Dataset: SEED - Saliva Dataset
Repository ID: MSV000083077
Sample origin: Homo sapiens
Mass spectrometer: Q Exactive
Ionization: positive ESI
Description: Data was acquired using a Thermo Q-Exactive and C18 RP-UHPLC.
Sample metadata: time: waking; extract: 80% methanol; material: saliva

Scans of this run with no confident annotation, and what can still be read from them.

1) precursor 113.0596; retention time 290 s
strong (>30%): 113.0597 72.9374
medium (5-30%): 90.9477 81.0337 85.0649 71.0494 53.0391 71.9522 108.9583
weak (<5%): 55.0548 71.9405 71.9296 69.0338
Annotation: C6H9O2+; most likely C6H8O2 as [M+H]+. No structure assigned.

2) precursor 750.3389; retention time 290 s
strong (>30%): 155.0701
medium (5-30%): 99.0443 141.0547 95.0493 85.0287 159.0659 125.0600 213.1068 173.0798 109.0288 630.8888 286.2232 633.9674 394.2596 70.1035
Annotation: Low-mass fragments fit 155.0701 C8H11O3+, 141.0547 C7H9O3+, 125.0600 C7H9O2+, 109.0288 C6H5O2+, 99.0443 C5H7O2+, 95.0493 C6H7O+, 85.0287 C4H5O2+.

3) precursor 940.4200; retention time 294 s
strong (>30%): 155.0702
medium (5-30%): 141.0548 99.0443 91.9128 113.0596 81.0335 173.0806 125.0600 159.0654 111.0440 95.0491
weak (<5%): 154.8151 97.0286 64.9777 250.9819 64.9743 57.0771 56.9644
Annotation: Low-mass fragments fit 159.0654 C7H11O4+, 155.0702 C8H11O3+, 141.0548 C7H9O3+, 125.0600 C7H9O2+, 113.0596 C6H9O2+, 111.0440 C6H7O2+, 99.0443 C5H7O2+, 95.0491 C6H7O+, 81.0335 C5H5O+.

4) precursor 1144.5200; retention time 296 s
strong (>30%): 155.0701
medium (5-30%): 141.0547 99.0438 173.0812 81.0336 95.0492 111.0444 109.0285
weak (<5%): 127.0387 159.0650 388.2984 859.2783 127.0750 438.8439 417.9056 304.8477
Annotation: Low-mass fragments fit 155.0701 C8H11O3+, 141.0547 C7H9O3+, 111.0444 C6H7O2+, 109.0285 C6H5O2+, 99.0438 C5H7O2+, 95.0492 C6H7O+, 81.0336 C5H5O+.

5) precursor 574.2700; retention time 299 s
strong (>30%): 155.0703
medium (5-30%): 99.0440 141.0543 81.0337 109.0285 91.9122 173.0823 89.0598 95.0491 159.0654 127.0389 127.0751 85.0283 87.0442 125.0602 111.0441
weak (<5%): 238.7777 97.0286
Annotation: C23H44NO15+; most likely C23H40O15 as [M+NH4]+. No structure assigned.
Peaks: m/z 81.0337 C5H5O+ | m/z 85.0283 C4H5O2+ | m/z 87.0442 C4H7O2+ | m/z 89.0598 C4H9O2+ | m/z 95.0491 C6H7O+ | m/z 97.0286 C5H5O2+ | m/z 99.0440 C5H7O2+ | m/z 109.0285 C6H5O2+ | m/z 111.0441 C6H7O2+ | m/z 125.0602 C7H9O2+ | m/z 127.0389 C6H7O3+ | m/z 127.0751 C7H11O2+ | m/z 141.0543 C7H9O3+ | m/z 155.0703 C8H11O3+ | m/z 159.0654 C7H11O4+

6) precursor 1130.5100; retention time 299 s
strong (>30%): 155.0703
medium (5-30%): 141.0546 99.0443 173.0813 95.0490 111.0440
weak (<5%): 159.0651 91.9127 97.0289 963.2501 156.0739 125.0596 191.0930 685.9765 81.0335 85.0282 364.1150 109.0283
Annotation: C46H84NO30+; most likely C23H40O15 as [2M+NH4]+. No structure assigned. This ion alone may not settle the call.
Peaks: m/z 95.0490 C6H7O+ | m/z 99.0443 C5H7O2+ | m/z 111.0440 C6H7O2+ | m/z 141.0546 C7H9O3+ | m/z 155.0703 C8H11O3+ | m/z 159.0651 C7H11O4+ | m/z 173.0813 C8H13O4+

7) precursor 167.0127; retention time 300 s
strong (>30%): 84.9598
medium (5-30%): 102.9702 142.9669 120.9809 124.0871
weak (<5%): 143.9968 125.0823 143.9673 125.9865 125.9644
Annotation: Reads as calcium adduct ion (CaC5H7N2O2+).

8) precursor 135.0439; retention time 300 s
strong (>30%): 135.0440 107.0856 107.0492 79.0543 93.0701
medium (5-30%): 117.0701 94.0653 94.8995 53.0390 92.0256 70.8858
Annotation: Composition C8H7O2+; not identified further.
Peaks: m/z 53.0390 C4H5+ | m/z 79.0543 C6H7+ | m/z 107.0492 C7H7O+ | m/z 135.0440 C8H7O2+ (precursor)

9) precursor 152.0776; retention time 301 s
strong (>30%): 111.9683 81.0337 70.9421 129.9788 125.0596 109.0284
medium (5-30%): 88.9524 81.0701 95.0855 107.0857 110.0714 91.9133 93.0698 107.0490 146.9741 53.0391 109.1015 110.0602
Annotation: Unknown.

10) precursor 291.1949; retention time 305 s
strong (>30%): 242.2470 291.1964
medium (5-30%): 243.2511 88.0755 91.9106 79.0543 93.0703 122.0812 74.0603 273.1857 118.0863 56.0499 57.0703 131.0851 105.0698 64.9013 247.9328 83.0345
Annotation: Composition C18H27O3+; not identified further. A better scan would help confirm this.

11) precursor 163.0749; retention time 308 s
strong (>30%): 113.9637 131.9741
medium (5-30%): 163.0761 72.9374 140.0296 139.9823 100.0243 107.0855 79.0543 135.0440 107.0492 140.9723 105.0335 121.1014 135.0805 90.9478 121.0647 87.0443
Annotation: Best ion formula, uncertain: C10H11O2+. Much of the strong signal is not assigned to this ion.

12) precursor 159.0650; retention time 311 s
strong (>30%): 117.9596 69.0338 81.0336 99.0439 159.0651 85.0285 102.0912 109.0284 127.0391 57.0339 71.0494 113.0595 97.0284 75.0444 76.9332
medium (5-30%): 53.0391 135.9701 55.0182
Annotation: C7H11O4+; most likely C7H10O4 as [M+H]+. No structure assigned.
Peaks: m/z 53.0391 C4H5+ | m/z 55.0182 C3H3O+ | m/z 57.0339 C3H5O+ | m/z 69.0338 C4H5O+ | m/z 71.0494 C4H7O+ | m/z 75.0444 C3H7O2+ | m/z 81.0336 C5H5O+ | m/z 85.0285 C4H5O2+ | m/z 97.0284 C5H5O2+ | m/z 99.0439 C5H7O2+ | m/z 109.0284 C6H5O2+ | m/z 113.0595 C6H9O2+ | m/z 127.0391 C6H7O3+ | m/z 159.0651 C7H11O4+ (precursor)

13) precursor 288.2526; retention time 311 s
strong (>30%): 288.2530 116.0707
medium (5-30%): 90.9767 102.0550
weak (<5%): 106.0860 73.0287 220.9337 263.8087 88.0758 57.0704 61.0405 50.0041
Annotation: Likely 2-(dodecylamino)-3-hydroxybutanoic acid, CCCCCCCCCCCCNC(C(=O)O)C(C)O or a close isomer (C16H33NO3, [M+H]+). Class: Carboxylic acids and derivatives.
Peaks: m/z 57.0704 C4H9+ | m/z 73.0287 C3H5O2+ | m/z 88.0758 C4H10NO+ | m/z 102.0550 C4H8NO2+ | m/z 106.0860 C4H12NO2+ | m/z 116.0707 C5H10NO2+ | m/z 288.2530 C16H34NO3+ (precursor)
Ranked candidates for C16H33NO3 [M+H]+: 2-(dodecylamino)-3-hydroxybutanoic acid, CCCCCCCCCCCCNC(C(=O)O)C(C)O 0.35 | 3-[2-hydroxydodecyl(methyl)amino]propanoic acid, CCCCCCCCCCC(O)CN(C)CCC(=O)O 0.06 | not listed 0.59

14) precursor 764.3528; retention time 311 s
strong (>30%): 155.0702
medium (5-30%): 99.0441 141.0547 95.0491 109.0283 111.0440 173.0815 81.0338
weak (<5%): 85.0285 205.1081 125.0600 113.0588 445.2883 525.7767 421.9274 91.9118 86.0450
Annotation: C31H58NO20+; most likely C31H54O20 as [M+NH4]+. No structure assigned.
Peaks: m/z 81.0338 C5H5O+ | m/z 85.0285 C4H5O2+ | m/z 95.0491 C6H7O+ | m/z 99.0441 C5H7O2+ | m/z 109.0283 C6H5O2+ | m/z 111.0440 C6H7O2+ | m/z 125.0600 C7H9O2+ | m/z 141.0547 C7H9O3+ | m/z 155.0702 C8H11O3+ | m/z 173.0815 C8H13O4+

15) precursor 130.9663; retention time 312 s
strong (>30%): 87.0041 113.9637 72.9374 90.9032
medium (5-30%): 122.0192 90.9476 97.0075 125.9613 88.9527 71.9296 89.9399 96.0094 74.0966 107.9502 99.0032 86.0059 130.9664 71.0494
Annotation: Reads as iron adduct ion (FeC2H5NO2+).
